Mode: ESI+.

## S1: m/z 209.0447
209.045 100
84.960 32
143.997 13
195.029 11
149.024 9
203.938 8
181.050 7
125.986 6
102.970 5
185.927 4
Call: Reads as calcium adduct ion (CaC4H13N2O5+). RT = 5.6 min

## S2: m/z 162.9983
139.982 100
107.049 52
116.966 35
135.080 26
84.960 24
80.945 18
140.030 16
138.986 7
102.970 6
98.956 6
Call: Likely inorganic or metal-containing ion. RT = 5.6 min

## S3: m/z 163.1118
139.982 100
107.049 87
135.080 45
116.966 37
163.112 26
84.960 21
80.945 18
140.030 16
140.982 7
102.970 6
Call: Ion formula C11H15O+; adduct and structure open. Some main peaks are unassigned, so the spectrum may be mixed. RT = 5.6 min

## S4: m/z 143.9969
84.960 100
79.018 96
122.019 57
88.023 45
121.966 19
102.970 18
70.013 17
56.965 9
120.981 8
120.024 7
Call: Small ions: 79.018 C5H3O+. RT = 5.9 min

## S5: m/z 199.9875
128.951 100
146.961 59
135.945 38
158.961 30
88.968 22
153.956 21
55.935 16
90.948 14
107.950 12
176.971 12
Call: Likely inorganic or metal-containing ion. RT = 6.0 min

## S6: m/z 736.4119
334.310 100 C22H40NO+
352.322 75 C22H42NO2+
81.070 66 C6H9+
74.060 65 C3H8NO+
95.086 56 C7H11+
159.029 36 C6H7O5+
69.070 27 C5H9+
70.066 26 C4H8N+
57.071 26 C4H9+
135.117 25 C10H15+
Call: Best ion formula, uncertain: C35H62NO15+. RT = 5.9 min

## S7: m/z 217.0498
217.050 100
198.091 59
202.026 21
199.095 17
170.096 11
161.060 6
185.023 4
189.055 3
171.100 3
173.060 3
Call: Ion formula C12H9O4+; adduct and structure open. RT = 5.8 min

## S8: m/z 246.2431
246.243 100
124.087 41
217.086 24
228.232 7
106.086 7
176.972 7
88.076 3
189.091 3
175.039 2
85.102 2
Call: Ion formula C14H32NO2+; adduct and structure open. RT = 5.6 min

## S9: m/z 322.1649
277.107 100 C15H17O5+ loss of C2H7N
193.050 93 C10H9O4+
305.081 38
278.110 6
85.065 6 C5H9O+
304.227 5
305.112 4
216.131 4
250.776 4
277.079 4
Call: Ion C17H24NO5+, likely [M+NH4]+ of C17H20O5; structure open. RT = 5.7 min

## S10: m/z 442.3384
59.050 100 C3H7O+
117.091 41 C6H13O2+
175.133 18 C9H19O3+
168.207 5
183.055 4
67.951 4
Call: Likely PPG (7), CC(O)COC(C)COC(C)COC(C)COC(C)COC(C)COC(C)CO (C21H44O8, [M+NH4]+). Likely class: Organooxygen compounds. RT = 5.6 min.
Possible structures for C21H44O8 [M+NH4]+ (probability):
84% PPG (7), CC(O)COC(C)COC(C)COC(C)COC(C)COC(C)COC(C)CO
3% CC(O)COCC(C)OCC(C)OCC(C)OCC(C)OCC(C)OCC(C)O
13% something else

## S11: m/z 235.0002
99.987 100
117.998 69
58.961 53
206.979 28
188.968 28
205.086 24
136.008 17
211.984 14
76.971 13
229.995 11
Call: Likely inorganic or metal-containing ion. RT = 5.8 min

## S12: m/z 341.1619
296.139 100 C17H18N3O2+ loss of CH3NO
324.134 58 C18H18N3O3+ loss of NH3
341.161 12 precursor
297.142 9
325.137 8
290.071 8
206.929 5
240.115 4
268.108 3
296.921 2
Call: Best ion formula, uncertain: C18H21N4O3+. RT = 5.6 min.
Possible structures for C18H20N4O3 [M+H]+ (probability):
50% aurantiomide C, CC(C)C=C1NC(=O)C(CCC(N)=O)n2c1nc1ccccc1c2=O
50% something else

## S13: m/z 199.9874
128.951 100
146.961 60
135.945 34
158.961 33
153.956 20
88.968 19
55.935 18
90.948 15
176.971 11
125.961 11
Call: Likely inorganic or metal-containing ion. RT = 5.6 min

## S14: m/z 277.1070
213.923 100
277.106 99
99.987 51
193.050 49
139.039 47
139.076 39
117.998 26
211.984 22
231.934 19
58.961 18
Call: Ion formula C15H17O5+; adduct and structure open. RT = 5.9 min

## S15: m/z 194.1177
194.118 100 precursor
135.044 54 C8H7O2+ loss of C3H9N
58.066 18 C3H8N+
58.961 3
107.049 2 C7H7O+ loss of C4H9NO
136.048 2
170.973 2
99.987 2
117.997 1
141.971 1
Call: Tentatively (4-carboxyphenyl)methyl-trimethylazanium, C[N+](C)(C)Cc1ccc(C(=O)O)cc1 (C11H16NO2, [M]+). RT = 5.8 min.
Possible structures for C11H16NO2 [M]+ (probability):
57% (4-carboxyphenyl)methyl-trimethylazanium, C[N+](C)(C)Cc1ccc(C(=O)O)cc1
6% (3-carboxyphenyl)methyl-trimethylazanium, C[N+](C)(C)Cc1cccc(C(=O)O)c1
37% something else

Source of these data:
Instrument: Q-Exactive plus
Material: NIH standard mixture
Method: MS1 resolution 17K, TOP8
Dose: concentration level 2
Run type: standard
Study: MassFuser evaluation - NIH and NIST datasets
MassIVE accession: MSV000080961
